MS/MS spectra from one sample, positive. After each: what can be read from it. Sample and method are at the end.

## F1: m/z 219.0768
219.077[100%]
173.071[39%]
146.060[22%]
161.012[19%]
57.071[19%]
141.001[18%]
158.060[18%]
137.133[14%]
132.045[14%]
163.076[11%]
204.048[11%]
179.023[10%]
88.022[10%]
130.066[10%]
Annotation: Likely formula C11H10N2O3 ([M+H]+, ion C11H11N2O3+). Retention time: 923 s.

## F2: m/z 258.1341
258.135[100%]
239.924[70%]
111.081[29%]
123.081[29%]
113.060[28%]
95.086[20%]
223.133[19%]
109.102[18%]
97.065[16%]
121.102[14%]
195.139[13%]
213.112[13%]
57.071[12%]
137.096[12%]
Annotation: Best ion formula, uncertain: C12H20NO5+. This spectrum alone may not be enough to confirm it. Estimated probability 0.61. Retention time: 923 s.
Fragment ions: m/z 258.135 precursor | m/z 213.112 C11H17O4+ | m/z 137.096 C9H13O+ | m/z 123.081 C8H11O+ | m/z 121.102 C9H13+ | m/z 113.060 C6H9O2+ | m/z 111.081 C7H11O+ | m/z 109.102 C8H13+ | m/z 97.065 C6H9O+ | m/z 95.086 C7H11+ | m/z 57.071 C4H9+

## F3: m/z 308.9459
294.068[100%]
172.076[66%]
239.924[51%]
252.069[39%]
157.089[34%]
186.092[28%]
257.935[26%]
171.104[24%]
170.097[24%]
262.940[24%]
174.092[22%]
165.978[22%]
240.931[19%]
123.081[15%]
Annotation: No confident formula. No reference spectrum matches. Retention time: 923 s.

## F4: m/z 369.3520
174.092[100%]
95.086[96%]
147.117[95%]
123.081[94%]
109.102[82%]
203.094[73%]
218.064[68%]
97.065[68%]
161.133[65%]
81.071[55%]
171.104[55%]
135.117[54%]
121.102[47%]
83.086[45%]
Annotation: Best ion formula, uncertain: C27H45+. Much of the strong signal is not assigned to this ion. Retention time: 924 s.

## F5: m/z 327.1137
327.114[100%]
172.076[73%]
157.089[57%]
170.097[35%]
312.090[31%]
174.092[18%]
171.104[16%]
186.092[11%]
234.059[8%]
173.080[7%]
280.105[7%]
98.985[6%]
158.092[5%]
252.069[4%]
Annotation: Candidate ion formulas, none certain: C21H15N2O2+ 0.45. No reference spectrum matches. Retention time: 924 s.

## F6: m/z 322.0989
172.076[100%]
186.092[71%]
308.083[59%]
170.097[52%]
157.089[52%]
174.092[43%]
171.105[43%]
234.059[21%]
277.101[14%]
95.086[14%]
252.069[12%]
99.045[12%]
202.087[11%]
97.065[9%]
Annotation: Low-mass fragments fit 99.045 C5H7O2+, 97.065 C6H9O+, 95.086 C7H11+. No confident formula. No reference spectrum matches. Retention time: 924 s.

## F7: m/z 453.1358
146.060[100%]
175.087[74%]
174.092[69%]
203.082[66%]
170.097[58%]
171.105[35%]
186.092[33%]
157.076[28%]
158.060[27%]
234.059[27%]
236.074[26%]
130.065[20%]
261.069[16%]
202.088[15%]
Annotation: Low-mass fragments fit 157.076 C10H9N2+, 130.065 C9H8N+. Possible markers: 130.065 (indole methylene). No confident formula. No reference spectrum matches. Retention time: 924 s.

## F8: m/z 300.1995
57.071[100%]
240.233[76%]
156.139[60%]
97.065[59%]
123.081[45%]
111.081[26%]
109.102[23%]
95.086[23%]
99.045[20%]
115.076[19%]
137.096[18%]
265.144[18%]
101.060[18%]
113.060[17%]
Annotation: Best ion formula, uncertain: C16H30NO2S+. Estimated probability 0.54. Retention time: 924 s.
Fragment ions: m/z 240.233 C15H30NO+ | m/z 156.139 C9H18NO+ | m/z 137.096 C9H13O+ | m/z 123.081 C8H11O+ | m/z 115.076 C6H11O2+ | m/z 113.060 C6H9O2+ | m/z 111.081 C7H11O+ | m/z 109.102 C8H13+ | m/z 101.060 C5H9O2+ | m/z 99.045 C5H7O2+ | m/z 97.065 C6H9O+ | m/z 95.086 C7H11+ | m/z 57.071 C4H9+

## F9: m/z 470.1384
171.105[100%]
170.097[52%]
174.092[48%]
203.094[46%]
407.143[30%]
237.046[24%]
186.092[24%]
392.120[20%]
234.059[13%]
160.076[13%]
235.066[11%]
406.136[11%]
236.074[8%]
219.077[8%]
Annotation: Candidate ion formulas, none certain: C23H24N3O6S+ 0.54. If right, neutral C23H23N3O6S, [M+H]+. If C23H24N3O6S+: fragment formulas: 234.059 C12H12NO2S+, 219.077 C11H11N2O3+, 186.092 C12H12NO+, 160.076 C10H10NO+. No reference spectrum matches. Retention time: 925 s.

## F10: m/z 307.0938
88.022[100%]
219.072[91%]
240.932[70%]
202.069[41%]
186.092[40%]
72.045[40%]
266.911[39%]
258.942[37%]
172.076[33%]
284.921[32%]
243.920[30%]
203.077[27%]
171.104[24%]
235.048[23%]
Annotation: Low-mass fragments fit 72.045 C3H6NO+. No confident formula. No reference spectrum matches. Retention time: 925 s.

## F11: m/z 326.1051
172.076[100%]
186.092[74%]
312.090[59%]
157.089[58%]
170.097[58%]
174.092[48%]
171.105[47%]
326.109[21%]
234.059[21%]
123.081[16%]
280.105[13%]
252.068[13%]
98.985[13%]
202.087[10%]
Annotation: Likely formula C15H19NO5S ([M+H]+, ion C15H20NO5S+). Estimated probability 0.76. Retention time: 925 s.
Fragment ions: m/z 326.109 precursor | m/z 234.059 C12H12NO2S+ | m/z 202.087 C12H12NO2+ | m/z 186.092 C12H12NO+ | m/z 172.076 C11H10NO+ | m/z 157.089 C11H11N+• | m/z 123.081 C8H11O+
Structure candidates for C15H19NO5S [M+H]+, most likely first: 0.13 CN(C)c1cccc2c(S(=O)(=O)OCC(O)CO)cccc12 (in silico) | 0.87 something else

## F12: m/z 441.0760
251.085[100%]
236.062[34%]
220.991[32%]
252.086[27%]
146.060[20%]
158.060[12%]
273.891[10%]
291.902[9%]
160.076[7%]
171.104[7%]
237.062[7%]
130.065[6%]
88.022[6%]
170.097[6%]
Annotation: Low-mass fragments fit 130.065 C9H8N+. Candidate ion formulas, none certain: C21H17N2O7S+ 0.42; C15H18N2NaO12+ 0.18. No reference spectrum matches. Retention time: 925 s.

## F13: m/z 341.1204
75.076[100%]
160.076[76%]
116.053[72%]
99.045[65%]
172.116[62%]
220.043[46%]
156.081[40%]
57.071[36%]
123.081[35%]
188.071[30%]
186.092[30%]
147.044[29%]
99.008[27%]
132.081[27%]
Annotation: Low-mass fragments fit 132.081 C9H10N+, 123.081 C8H11O+, 99.045 C5H7O2+, 99.008 C4H3O3+, 57.071 C4H9+. No confident formula. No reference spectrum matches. Retention time: 925 s.

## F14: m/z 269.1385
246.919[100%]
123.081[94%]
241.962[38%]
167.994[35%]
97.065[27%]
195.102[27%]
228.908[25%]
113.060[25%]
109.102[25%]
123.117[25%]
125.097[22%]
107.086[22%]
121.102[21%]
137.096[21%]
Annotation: Mass differences fit C5H8O4 to 137.096, C6H10O4 to 123.081, C6H10O5 to 107.086. Low-mass fragments fit 125.097 C8H13O+, 123.117 C9H15+, 123.081 C8H11O+, 121.102 C9H13+, 113.060 C6H9O2+, 109.102 C8H13+, 107.086 C8H11+, 97.065 C6H9O+. No confident formula. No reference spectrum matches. Retention time: 925 s.

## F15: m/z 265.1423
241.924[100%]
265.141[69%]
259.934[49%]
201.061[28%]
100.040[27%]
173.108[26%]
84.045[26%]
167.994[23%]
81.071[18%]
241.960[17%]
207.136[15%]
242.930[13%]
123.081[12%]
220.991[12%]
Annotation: Low-mass fragments fit 173.108 C11H13N2+, 123.081 C8H11O+, 100.040 C4H6NO2+, 84.045 C4H6NO+, 81.071 C6H9+. Possible markers: 84.045 (glutamate or glutamine fragment). No confident formula. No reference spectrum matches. Retention time: 925 s.

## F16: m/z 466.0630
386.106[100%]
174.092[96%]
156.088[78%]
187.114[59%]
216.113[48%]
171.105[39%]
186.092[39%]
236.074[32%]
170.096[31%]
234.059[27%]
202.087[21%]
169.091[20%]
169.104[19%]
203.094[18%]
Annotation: Mass differences fit SO3 to 386.106. No confident formula. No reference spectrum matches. Retention time: 926 s.

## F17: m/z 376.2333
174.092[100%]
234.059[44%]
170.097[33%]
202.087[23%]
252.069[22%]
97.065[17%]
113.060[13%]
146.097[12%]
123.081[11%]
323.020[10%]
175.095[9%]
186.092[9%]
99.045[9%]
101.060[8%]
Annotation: Best ion formula, uncertain: C18H34NO7+. Estimated probability 0.83. Retention time: 926 s.
Fragment ions: m/z 202.087 C12H12NO2+ | m/z 186.092 C12H12NO+ | m/z 123.081 C8H11O+ | m/z 113.060 C6H9O2+ | m/z 101.060 C5H9O2+ | m/z 99.045 C5H7O2+ | m/z 97.065 C6H9O+

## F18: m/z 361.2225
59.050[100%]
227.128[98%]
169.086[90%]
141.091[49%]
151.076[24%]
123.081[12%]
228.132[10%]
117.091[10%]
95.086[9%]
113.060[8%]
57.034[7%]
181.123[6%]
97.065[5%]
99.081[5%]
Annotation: Best ion formula, uncertain: C18H33O7+. Estimated probability 0.53. Retention time: 926 s.
Fragment ions: m/z 227.128 C12H19O4+ | m/z 181.123 C11H17O2+ | m/z 169.086 C9H13O3+ | m/z 151.076 C9H11O2+ | m/z 141.091 C8H13O2+ | m/z 123.081 C8H11O+ | m/z 117.091 C6H13O2+ | m/z 113.060 C6H9O2+ | m/z 99.081 C6H11O+ | m/z 97.065 C6H9O+ | m/z 95.086 C7H11+ | m/z 59.050 C3H7O+ | m/z 57.034 C3H5O+

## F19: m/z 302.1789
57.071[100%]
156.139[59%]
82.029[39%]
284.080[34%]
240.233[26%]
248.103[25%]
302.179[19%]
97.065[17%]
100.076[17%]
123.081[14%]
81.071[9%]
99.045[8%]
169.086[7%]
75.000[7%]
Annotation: Best ion formula, uncertain: C15H28NO3S+. Estimated probability 0.81. Retention time: 926 s.
Fragment ions: m/z 302.179 precursor | m/z 169.086 C9H13O3+ | m/z 156.139 C9H18NO+ | m/z 123.081 C8H11O+ | m/z 100.076 C5H10NO+ | m/z 99.045 C5H7O2+ | m/z 97.065 C6H9O+ | m/z 82.029 C4H4NO+ | m/z 81.071 C6H9+ | m/z 57.071 C4H9+

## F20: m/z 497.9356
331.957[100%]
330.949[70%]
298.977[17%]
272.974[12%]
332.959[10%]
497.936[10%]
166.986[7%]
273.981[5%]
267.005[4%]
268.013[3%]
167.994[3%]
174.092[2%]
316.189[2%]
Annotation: Likely inorganic or metal-containing ion. Estimated probability 0.80. Retention time: 926 s.

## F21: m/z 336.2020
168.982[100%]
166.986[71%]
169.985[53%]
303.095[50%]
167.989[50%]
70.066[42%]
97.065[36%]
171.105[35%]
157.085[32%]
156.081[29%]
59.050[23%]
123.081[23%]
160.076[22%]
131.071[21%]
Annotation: Best ion formula, uncertain: C15H30NO7+. This scan alone may not settle the call. Retention time: 926 s.

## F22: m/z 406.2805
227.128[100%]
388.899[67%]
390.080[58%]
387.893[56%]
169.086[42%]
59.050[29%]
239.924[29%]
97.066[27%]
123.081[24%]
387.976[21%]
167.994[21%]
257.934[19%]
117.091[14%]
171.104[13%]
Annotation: Low-mass fragments fit 123.081 C8H11O+, 117.091 C6H13O2+, 97.066 C6H9O+, 59.050 C3H7O+. No confident formula. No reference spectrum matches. Retention time: 926 s.

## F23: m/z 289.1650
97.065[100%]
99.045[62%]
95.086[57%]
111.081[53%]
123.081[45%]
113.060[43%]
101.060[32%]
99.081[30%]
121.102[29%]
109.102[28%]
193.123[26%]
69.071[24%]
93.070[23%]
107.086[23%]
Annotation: Likely formula C14H24O6 ([M+H]+, ion C14H25O6+). Estimated probability 0.81. Retention time: 927 s.
Fragment ions: m/z 193.123 C12H17O2+ | m/z 123.081 C8H11O+ | m/z 121.102 C9H13+ | m/z 113.060 C6H9O2+ | m/z 111.081 C7H11O+ | m/z 109.102 C8H13+ | m/z 107.086 C8H11+ | m/z 101.060 C5H9O2+ | m/z 99.081 C6H11O+ | m/z 99.045 C5H7O2+ | m/z 97.065 C6H9O+ | m/z 95.086 C7H11+ | m/z 93.070 C7H9+ | m/z 69.071 C5H9+

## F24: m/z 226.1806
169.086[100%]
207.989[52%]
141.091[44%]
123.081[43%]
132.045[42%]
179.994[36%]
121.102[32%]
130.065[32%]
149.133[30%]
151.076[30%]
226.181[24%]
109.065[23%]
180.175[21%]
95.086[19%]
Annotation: Best ion formula, uncertain: C13H24NO2+. Estimated probability 0.85. Retention time: 927 s.
Fragment ions: m/z 226.181 precursor | m/z 180.175 C12H22N+ | m/z 149.133 C11H17+ | m/z 141.091 C8H13O2+ | m/z 123.081 C8H11O+ | m/z 121.102 C9H13+ | m/z 109.065 C7H9O+ | m/z 95.086 C7H11+
Structure candidates for C13H20O2 [M+NH4]+, most likely first: 0.10 CC(=O)C=CC12OC1(C)CCCC2(C)C | 0.90 something else

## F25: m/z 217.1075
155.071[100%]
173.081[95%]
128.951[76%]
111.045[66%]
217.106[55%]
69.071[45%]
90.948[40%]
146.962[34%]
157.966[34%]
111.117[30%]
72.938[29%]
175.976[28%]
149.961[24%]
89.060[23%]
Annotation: Low-mass fragments fit 111.117 C8H15+, 111.045 C6H7O2+, 89.060 C4H9O2+, 69.071 C5H9+. Possible markers: 89.060 (polyethylene glycol unit). No confident formula. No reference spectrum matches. Retention time: 927 s.

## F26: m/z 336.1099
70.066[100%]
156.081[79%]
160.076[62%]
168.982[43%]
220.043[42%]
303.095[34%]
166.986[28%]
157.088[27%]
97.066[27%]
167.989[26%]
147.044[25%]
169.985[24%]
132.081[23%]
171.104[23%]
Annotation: Low-mass fragments fit 156.081 C11H10N+, 132.081 C9H10N+, 97.066 C6H9O+, 70.066 C4H8N+. Possible markers: 70.066 (proline immonium). No confident formula. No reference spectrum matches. Retention time: 927 s.

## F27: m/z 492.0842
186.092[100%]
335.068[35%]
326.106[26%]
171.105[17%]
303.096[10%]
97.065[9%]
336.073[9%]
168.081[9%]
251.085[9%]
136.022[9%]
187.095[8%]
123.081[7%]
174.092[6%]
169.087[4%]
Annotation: Low-mass fragments fit 123.081 C8H11O+, 97.065 C6H9O+. No confident formula. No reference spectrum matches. Retention time: 927 s.

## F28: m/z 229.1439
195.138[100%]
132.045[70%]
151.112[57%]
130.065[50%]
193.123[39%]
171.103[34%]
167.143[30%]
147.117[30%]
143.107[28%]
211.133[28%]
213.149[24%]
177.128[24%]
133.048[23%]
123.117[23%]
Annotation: Likely formula C12H20O4 ([M+H]+, ion C12H21O4+). Estimated probability 1.00. Retention time: 927 s.
Fragment ions: m/z 211.133 C12H19O3+ | m/z 193.123 C12H17O2+ | m/z 167.143 C11H19O+ | m/z 151.112 C10H15O+ | m/z 147.117 C11H15+ | m/z 143.107 C8H15O2+ | m/z 123.117 C9H15+

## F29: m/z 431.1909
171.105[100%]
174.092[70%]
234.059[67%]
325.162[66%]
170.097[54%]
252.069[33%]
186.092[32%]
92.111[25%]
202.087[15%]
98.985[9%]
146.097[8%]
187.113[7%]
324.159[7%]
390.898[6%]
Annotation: Low-mass fragments fit 146.097 C10H12N+. No confident formula. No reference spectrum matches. Retention time: 928 s.

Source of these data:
Source given for the study: environmental samples
Method: amino acid targeted analysis
Material: fracking fluid
Study: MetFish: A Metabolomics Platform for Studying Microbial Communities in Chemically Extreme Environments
